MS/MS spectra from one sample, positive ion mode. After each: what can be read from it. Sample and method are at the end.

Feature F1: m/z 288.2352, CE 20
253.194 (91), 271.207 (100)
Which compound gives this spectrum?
Composition C19H30NO+; not identified further. Estimated probability 0.98. Elutes at 1.4 min.

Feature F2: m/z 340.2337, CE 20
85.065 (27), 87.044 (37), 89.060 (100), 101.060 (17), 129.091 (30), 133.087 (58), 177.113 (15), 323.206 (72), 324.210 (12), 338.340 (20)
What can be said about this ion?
Tentatively C=CCOCCOCCOCCOCCOCCOCCO (C15H30O7, [M+NH4]+). Estimated probability 0.52. Elutes at 2.1 min.
Chance of each structure for C15H30O7 [M+NH4]+: C=CCOCCOCCOCCOCCOCCOCCO 0.52; C=C(C)OCCOCCOCCOCCOCCOCCO 0.04; other 0.44

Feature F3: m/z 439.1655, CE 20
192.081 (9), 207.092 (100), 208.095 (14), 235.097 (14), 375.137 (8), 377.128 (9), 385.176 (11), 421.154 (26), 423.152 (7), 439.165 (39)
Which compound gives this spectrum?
C22H24ClN6O2+; most likely C22H23ClN6O2 as [M+H]+. No structure assigned. Likely class: Azoles. Estimated probability 0.96. Elutes at 3.5 min.
Chance of each structure for C22H23ClN6O2 [M+H]+: CC(O)CCc1nc(Cl)c(CO)n1Cc1ccc(-c2ccccc2-c2nn[nH]n2)cc1 0.06; CCCC(O)c1nc(Cl)c(CO)n1Cc1ccc(-c2ccccc2-c2nn[nH]n2)cc1 0.04; other 0.90

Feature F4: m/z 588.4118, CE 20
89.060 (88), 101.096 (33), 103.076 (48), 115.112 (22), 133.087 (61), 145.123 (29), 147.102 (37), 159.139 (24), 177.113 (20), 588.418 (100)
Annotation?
Likely multiply charged ion. Another ion of the same compound would help confirm this. Estimated probability 0.90. The spectrum may be mixed. Elutes at 2.0 min.

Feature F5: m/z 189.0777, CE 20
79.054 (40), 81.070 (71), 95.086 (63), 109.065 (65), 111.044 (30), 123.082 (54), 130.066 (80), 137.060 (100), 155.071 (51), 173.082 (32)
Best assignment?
Best ion formula, uncertain: C8H13O5+. Another ion of the same compound would help confirm this. Elutes at 3.2 min.

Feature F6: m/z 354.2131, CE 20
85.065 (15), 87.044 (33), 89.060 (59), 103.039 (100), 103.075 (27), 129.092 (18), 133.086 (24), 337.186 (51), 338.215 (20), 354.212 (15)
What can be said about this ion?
Tentatively C=CCOCCOCCOCCOCCOCCOCC(=O)O (C15H28O8, [M+NH4]+). Estimated probability 0.60. Elutes at 2.5 min.
Chance of each structure for C15H28O8 [M+NH4]+: C=CCOCCOCCOCCOCCOCCOCC(=O)O 0.60; other 0.40

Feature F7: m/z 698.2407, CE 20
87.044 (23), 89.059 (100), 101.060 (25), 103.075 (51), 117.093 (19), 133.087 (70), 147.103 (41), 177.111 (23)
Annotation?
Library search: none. Tentative formulas, best first: C42H36NO9+, score 0.10. Fragments with one fitting formula: 89.059 C4H9O2+, 87.044 C4H7O2+. Often a marker: 89.059 (polyethylene glycol unit); isomers are possible. The spectrum may be mixed. Elutes at 3.2 min.

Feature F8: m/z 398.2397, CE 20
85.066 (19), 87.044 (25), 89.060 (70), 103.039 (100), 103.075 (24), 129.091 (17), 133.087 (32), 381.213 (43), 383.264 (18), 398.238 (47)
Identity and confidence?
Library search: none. No confident formula. Losses from the precursor: NH3 to 381.213. Fragments with one fitting formula: 103.039 C4H7O3+, 89.060 C4H9O2+, 87.044 C4H7O2+. Often a marker: 89.060 (polyethylene glycol unit); isomers are possible. Elutes at 2.5 min.

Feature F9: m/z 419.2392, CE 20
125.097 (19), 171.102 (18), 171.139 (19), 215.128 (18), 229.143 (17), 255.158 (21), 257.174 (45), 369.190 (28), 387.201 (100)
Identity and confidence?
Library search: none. Tentative formulas, best first: C19H35N2O8+, score 0.22. Elutes at 3.4 min.

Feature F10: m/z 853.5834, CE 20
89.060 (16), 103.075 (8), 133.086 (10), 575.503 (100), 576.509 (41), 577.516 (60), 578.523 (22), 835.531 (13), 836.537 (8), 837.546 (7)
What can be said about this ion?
Best ion formula, uncertain: C49H82NaO10+. Another ion of the same compound would help confirm this. Estimated probability 0.55. Elutes at 3.4 min.

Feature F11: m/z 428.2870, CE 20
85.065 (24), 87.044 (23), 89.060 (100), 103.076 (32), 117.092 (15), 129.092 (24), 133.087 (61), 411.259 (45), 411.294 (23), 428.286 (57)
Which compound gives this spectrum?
Tentatively C=CCOCCOCCOCCOCCOCCOCCOCCOCCO (C19H38O9, [M+NH4]+). Likely class: Organooxygen compounds. Estimated probability 0.56. The spectrum may be mixed. Elutes at 2.1 min.
Chance of each structure for C19H38O9 [M+NH4]+: C=CCOCCOCCOCCOCCOCCOCCOCCOCCO 0.56; C=C(C)OCCOCCOCCOCCOCCOCCOCCOCCO 0.05; other 0.39

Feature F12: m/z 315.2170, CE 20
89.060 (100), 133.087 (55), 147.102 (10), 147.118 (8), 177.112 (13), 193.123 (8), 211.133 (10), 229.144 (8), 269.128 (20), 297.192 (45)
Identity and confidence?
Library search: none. No confident formula. Fragments with one fitting formula: 147.118 C11H15+, 89.060 C4H9O2+. Often a marker: 89.060 (polyethylene glycol unit); isomers are possible. Elutes at 2.6 min.

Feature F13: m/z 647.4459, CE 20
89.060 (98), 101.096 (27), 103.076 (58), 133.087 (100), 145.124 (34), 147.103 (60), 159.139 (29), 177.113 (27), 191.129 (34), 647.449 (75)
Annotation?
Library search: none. No confident formula. Fragments with one fitting formula: 89.060 C4H9O2+. Often a marker: 89.060 (polyethylene glycol unit); isomers are possible. The spectrum may be mixed. Elutes at 2.0 min.

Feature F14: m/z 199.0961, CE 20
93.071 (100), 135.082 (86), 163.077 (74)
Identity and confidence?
C10H15O4+; most likely C10H14O4 as [M+H]+. No structure assigned. Estimated probability 0.97. Elutes at 3.5 min.

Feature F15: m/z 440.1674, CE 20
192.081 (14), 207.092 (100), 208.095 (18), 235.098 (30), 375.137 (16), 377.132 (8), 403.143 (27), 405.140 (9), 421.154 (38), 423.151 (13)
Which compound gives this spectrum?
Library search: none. Tentative formulas, best first: C20H30N3O4S2+, score 0.10. Elutes at 3.2 min.

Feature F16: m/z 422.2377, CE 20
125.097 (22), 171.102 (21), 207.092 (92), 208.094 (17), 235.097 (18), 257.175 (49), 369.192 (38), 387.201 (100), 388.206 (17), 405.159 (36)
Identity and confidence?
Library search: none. No confident formula. Losses from the precursor: H2O + NH3 to 387.201. Elutes at 2.7 min.

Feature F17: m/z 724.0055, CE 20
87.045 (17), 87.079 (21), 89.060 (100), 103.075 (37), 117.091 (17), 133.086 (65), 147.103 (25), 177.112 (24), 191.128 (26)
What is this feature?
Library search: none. No confident formula. Fragments with one fitting formula: 89.060 C4H9O2+, 87.045 C4H7O2+. Often a marker: 89.060 (polyethylene glycol unit); isomers are possible. The spectrum may be mixed. Elutes at 3.1 min.

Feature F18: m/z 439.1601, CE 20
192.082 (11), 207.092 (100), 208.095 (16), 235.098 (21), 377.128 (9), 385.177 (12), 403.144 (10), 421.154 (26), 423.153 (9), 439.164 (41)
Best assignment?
C22H24ClN6O2+; most likely C22H23ClN6O2 as [M+H]+. No structure assigned. Likely class: Azoles. Estimated probability 0.96. Elutes at 3.3 min.
Chance of each structure for C22H23ClN6O2 [M+H]+: CC(O)CCc1nc(Cl)c(CO)n1Cc1ccc(-c2ccccc2-c2nn[nH]n2)cc1 0.06; CCCC(O)c1nc(Cl)c(CO)n1Cc1ccc(-c2ccccc2-c2nn[nH]n2)cc1 0.04; other 0.90

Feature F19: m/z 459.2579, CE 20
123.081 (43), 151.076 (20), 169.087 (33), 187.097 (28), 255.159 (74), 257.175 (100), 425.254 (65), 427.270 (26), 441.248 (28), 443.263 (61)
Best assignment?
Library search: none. Tentative formulas, best first: C23H39O9+, score 0.57; C27H39O4S+, score 0.17; C21H40NaO9+, score 0.13. Losses from the precursor: H2O to 441.248. Elutes at 3.0 min.

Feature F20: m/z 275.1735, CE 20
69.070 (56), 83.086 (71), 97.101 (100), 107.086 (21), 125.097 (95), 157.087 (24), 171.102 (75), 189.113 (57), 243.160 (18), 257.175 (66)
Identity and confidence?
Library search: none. No confident formula. Fragments with one fitting formula: 107.086 C8H11+, 97.101 C7H13+, 83.086 C6H11+, 69.070 C5H9+. Elutes at 2.5 min.

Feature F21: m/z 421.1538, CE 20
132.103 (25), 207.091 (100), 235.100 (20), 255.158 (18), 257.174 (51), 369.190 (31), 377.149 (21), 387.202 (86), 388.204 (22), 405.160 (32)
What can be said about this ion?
Likely Losartan Carboxaldehyde, CCCCc1nc(Cl)c(C=O)n1Cc1ccc(-c2ccccc2-c2nn[nH]n2)cc1 (C22H21ClN6O, [M+H]+). Elutes at 3.0 min.

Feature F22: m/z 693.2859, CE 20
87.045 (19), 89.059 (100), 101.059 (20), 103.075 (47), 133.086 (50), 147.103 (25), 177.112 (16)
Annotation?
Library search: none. Tentative formulas, best first: C27H49O20+, score 0.21. Fragments with one fitting formula: 89.059 C4H9O2+, 87.045 C4H7O2+. Often a marker: 89.059 (polyethylene glycol unit); isomers are possible. The spectrum may be mixed. Elutes at 3.2 min.

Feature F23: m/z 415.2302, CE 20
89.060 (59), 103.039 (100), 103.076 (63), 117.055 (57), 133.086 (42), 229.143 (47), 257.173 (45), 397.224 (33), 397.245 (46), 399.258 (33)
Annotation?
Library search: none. Tentative formulas, best first: C19H36NaO8+, score 0.52; C21H35O8+, score 0.40. The first would be C19H36O8 as [M+Na]+. Fragments with one fitting formula: 117.055 C5H9O3+, 103.039 C4H7O3+, 89.060 C4H9O2+. Often a marker: 89.060 (polyethylene glycol unit); isomers are possible. Elutes at 2.7 min.

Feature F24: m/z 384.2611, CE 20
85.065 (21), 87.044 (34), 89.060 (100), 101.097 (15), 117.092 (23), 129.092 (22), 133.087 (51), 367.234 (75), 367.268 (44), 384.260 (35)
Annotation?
Tentatively C=CCOCCOCCOCCOCCOCCOCCOCCO (C17H34O8, [M+NH4]+). Likely class: Organooxygen compounds. Estimated probability 0.59. Elutes at 2.1 min.
Chance of each structure for C17H34O8 [M+NH4]+: C=CCOCCOCCOCCOCCOCCOCCOCCO 0.59; C=C(C)OCCOCCOCCOCCOCCOCCOCCO 0.07; other 0.34

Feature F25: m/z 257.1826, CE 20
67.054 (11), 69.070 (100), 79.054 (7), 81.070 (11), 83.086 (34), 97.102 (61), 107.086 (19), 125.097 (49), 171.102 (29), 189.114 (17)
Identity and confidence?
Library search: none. No confident formula. Elutes at 2.4 min.

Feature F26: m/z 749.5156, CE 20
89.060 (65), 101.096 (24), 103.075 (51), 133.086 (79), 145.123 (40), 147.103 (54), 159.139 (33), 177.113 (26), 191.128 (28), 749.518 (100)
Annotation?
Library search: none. No confident formula. Fragments with one fitting formula: 89.060 C4H9O2+. Often a marker: 89.060 (polyethylene glycol unit); isomers are possible. The spectrum may be mixed. Elutes at 2.0 min.

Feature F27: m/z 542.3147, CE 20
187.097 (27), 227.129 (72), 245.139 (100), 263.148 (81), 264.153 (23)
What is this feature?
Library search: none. Tentative formulas, best first: C28H48NO7S+, score 0.35. Elutes at 3.2 min.

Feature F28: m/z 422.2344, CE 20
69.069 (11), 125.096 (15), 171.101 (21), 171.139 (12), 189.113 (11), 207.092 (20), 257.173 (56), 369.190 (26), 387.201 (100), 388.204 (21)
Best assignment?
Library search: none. Tentative formulas, best first: C23H36NO4S+, score 0.09. Fragments with one fitting formula: 69.069 C5H9+. Elutes at 3.2 min.

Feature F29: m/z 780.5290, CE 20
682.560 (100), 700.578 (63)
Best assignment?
C40H78NO11S+; most likely C40H77NO11S as [M+H]+. No structure assigned. Likely class: Sphingolipids. A better scan would help confirm this. Estimated probability 0.77. Elutes at 1.5 min.

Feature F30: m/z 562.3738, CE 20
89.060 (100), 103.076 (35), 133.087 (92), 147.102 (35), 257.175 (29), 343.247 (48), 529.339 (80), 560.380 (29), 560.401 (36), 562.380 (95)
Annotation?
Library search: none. Tentative formulas, best first: C32H52NO7+, score 0.35. Fragments with one fitting formula: 89.060 C4H9O2+. Often a marker: 89.060 (polyethylene glycol unit); isomers are possible. Elutes at 2.3 min.

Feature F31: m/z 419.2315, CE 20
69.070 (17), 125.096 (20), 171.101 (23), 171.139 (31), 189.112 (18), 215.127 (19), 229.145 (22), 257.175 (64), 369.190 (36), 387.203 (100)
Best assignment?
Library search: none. Tentative formulas, best first: C20H35O9+, score 0.11. Losses from the precursor: CH4O to 387.203. Fragments with one fitting formula: 69.070 C5H9+. Elutes at 3.2 min.

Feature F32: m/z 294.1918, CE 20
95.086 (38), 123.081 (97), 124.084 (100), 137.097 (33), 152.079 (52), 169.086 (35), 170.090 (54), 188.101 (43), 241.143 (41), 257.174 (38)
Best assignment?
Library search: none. No confident formula. Elutes at 3.0 min.

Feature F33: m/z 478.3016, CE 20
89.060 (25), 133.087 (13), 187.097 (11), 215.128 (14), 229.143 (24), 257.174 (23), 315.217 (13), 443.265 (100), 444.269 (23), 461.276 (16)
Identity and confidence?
Best ion formula, uncertain: C23H44NO9+. The call may need more than this one scan. Estimated probability 0.79. Elutes at 2.1 min.

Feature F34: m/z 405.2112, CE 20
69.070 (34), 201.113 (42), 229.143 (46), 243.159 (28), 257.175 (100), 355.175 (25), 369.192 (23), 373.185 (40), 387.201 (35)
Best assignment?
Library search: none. Tentative formulas, best first: C19H33O9+, score 0.75; C23H33O4S+, score 0.14. The first would be C19H32O9 as [M+H]+. Losses from the precursor: H2O to 387.201, CH4O to 373.185, 2 H2O to 369.192, C6H10O5 to 243.159. Fragments with one fitting formula: 69.070 C5H9+. Elutes at 2.7 min.

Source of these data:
Organism or sample type: Homo sapiens
Acquired on: Bruker Impact II QqTOF
Material: serum
Method: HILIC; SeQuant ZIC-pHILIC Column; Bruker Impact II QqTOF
Clinical group: compensated NAFLD-related cirrhosis
Sample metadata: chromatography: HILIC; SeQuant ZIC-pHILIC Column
Data set: Cirrhosis-related metabolomics study
Repository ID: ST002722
